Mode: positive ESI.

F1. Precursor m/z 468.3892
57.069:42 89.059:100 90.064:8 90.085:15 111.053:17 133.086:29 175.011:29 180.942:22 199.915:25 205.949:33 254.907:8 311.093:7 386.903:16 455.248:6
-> Likely formula C24H50O7 ([M+NH4]+, ion C24H54NO7+). This scan alone may not settle the call. RT 4.5 min.
Chance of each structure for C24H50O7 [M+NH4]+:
- Hexaethylene glycol monododecyl ether, CCCCCCCCCCCCOCCOCCOCCOCCOCCOCCO (0.33)
- something else (0.67)
Peak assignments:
- 57.069: C4H9+

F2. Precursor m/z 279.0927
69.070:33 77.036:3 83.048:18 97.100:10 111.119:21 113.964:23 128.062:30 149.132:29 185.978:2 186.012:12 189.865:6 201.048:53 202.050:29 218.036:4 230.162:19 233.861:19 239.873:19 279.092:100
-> Best ion formula, uncertain: C18H16OP+. RT 4.5 min.

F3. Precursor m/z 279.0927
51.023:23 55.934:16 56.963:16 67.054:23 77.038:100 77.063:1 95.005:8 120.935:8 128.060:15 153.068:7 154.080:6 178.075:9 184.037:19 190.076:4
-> Composition C18H16OP+; not identified further. This scan alone may not settle the call. RT 4.5 min.

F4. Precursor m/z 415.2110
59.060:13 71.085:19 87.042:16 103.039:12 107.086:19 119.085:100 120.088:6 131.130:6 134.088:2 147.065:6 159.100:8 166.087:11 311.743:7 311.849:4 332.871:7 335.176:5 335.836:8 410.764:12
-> Best ion formula, uncertain: C24H31O6+. RT 4.5 min.
Peak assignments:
- 147.065: C6H11O4+
- 119.085: C9H11+
- 107.086: C8H11+
- 103.039: C4H7O3+
- 71.085: C5H11+

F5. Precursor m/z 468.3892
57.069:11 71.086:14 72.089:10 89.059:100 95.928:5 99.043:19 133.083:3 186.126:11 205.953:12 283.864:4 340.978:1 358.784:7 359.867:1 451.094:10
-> [M+NH4]+ of C24H50O7; a weak lead is Hexaethylene glycol monododecyl ether, CCCCCCCCCCCCOCCOCCOCCOCCOCCOCCO or something close to it. This scan alone may not settle the call. RT 4.5 min.
Chance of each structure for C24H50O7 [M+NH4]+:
- Hexaethylene glycol monododecyl ether, CCCCCCCCCCCCOCCOCCOCCOCCOCCOCCO (0.50)
- something else (0.50)
Peak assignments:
- 99.043: C5H7O2+
- 71.086: C5H11+

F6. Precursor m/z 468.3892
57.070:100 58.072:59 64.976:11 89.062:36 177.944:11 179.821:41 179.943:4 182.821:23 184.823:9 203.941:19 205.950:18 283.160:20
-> Best ion formula, uncertain: C24H54NO7+. This scan alone may not settle the call. Much of the strong signal is not assigned to this ion. RT 4.5 min.

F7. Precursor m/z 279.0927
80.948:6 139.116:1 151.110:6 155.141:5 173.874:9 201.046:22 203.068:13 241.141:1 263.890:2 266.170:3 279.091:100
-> Tentatively Triphenylphosphine oxide, O=P(c1ccccc1)(c1ccccc1)c1ccccc1 (C18H15OP, [M+H]+). RT 4.5 min.

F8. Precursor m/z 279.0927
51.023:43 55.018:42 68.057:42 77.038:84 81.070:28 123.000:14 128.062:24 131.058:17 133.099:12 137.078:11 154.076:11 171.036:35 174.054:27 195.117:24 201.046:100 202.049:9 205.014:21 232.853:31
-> [M+H]+ of C18H15OP: Triphenylphosphine oxide, O=P(c1ccccc1)(c1ccccc1)c1ccccc1. RT 4.5 min.

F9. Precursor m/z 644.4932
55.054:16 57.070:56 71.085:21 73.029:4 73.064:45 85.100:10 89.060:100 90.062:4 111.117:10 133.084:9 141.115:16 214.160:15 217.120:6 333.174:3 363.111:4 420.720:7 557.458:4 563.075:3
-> [M+NH4]+ of C32H66O11; a weak lead is CCCCCCCCCCCCOCCOCCOCCOCCOCCOCCOCCOCCOCCOCCO or something close to it. RT 4.5 min.
Chance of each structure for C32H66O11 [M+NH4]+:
- CCCCCCCCCCCCOCCOCCOCCOCCOCCOCCOCCOCCOCCOCCO (0.41)
- CCCCCCCCCCOCCOCCOCCOCCOCCOCCOCCOCCOCCOCCOCC (0.07)
- CCCCCCCCOCCOCCOCCOCCOCCOCCOCCOCCOCCOCCOCCCC (0.04)
- something else (0.48)
Peak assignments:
- 214.160: C15H20N+
- 111.117: C8H15+
- 89.060: C4H9O2+
- 73.064: C4H9O+
- 71.085: C5H11+
- 57.070: C4H9+
- 55.054: C4H7+

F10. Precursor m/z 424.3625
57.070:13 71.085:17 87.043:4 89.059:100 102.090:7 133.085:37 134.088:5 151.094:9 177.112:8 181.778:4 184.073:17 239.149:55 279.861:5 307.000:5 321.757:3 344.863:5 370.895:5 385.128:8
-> Likely Laureth-5, CCCCCCCCCCCCOCCOCCOCCOCCOCCO or a close isomer (C22H46O6, [M+NH4]+). RT 4.5 min.
Chance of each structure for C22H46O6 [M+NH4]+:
- Laureth-5, CCCCCCCCCCCCOCCOCCOCCOCCOCCO (0.24)
- CCCCCCCCCCC(C)OCCOCCOCCOCCOCCO (0.17)
- CCCCCCCCCC(CC)OCCOCCOCCOCCOCCO (0.09)
- CCCCCCCC(CCCC)OCCOCCOCCOCCOCCO (0.04)
- something else (0.46)
Peak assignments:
- 239.149: C10H23O6+
- 87.043: C4H7O2+
- 71.085: C5H11+
- 57.070: C4H9+

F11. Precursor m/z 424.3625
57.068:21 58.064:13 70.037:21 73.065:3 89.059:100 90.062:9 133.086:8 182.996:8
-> Likely Laureth-5, CCCCCCCCCCCCOCCOCCOCCOCCOCCO or a close isomer (C22H46O6, [M+NH4]+). This scan alone may not settle the call. RT 4.5 min.
Chance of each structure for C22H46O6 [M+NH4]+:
- Laureth-5, CCCCCCCCCCCCOCCOCCOCCOCCOCCO (0.44)
- CCCCCCCCCCC(C)OCCOCCOCCOCCOCCO (0.15)
- CCCCCCCCCC(CC)OCCOCCOCCOCCOCCO (0.08)
- CCCCCCCC(CCCC)OCCOCCOCCOCCOCCO (0.04)
- something else (0.29)

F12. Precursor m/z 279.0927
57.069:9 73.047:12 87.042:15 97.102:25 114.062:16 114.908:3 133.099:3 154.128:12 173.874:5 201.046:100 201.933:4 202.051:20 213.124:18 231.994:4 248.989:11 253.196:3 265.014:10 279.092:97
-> Tentatively Triphenylphosphine oxide, O=P(c1ccccc1)(c1ccccc1)c1ccccc1 (C18H15OP, [M+H]+). RT 4.5 min.

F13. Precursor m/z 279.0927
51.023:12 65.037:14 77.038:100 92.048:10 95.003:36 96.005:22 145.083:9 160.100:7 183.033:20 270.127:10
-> Best ion formula, uncertain: C18H16OP+. RT 4.5 min.

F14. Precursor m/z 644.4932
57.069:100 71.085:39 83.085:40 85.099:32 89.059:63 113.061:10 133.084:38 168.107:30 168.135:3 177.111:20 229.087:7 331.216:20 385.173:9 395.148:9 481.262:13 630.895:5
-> [M+NH4]+ of C32H66O11; a weak lead is CCCCCCCCCCCCOCCOCCOCCOCCOCCOCCOCCOCCOCCOCCO or something close to it. This scan alone may not settle the call. RT 4.5 min.
Chance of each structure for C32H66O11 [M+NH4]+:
- CCCCCCCCCCCCOCCOCCOCCOCCOCCOCCOCCOCCOCCOCCO (0.52)
- CCCCCCCCOCCOCCOCCOCCOCCOCCOCCOCCOCCOCCOCCCC (0.08)
- CCCCCCCOCCOCCOCCOCCOCCOCCOCCOCCOCCOCCOCCCCC (0.05)
- CCCCCCOCCOCCOCCOCCOCCOCCOCCOCCOCCOCCOCCCCCC (0.04)
- something else (0.31)
Peak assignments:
- 89.059: C4H9O2+
- 83.085: C6H11+
- 71.085: C5H11+
- 57.069: C4H9+

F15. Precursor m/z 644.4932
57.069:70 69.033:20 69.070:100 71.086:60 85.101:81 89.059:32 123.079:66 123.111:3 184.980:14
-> Best ion formula, uncertain: C32H70NO11+. RT 4.5 min.
Chance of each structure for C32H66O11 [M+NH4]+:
- CCCCCCCCCCCCOCCOCCOCCOCCOCCOCCOCCOCCOCCOCCO (0.34)
- something else (0.66)
Peak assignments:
- 89.059: C4H9O2+
- 85.101: C6H13+
- 71.086: C5H11+
- 69.070: C5H9+
- 69.033: C4H5O+
- 57.069: C4H9+

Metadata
Instrument: 6545 Q-TOF LC/MS
Method: Agilent 6545 Q-TOF LC/MS
Run type: blank
Study: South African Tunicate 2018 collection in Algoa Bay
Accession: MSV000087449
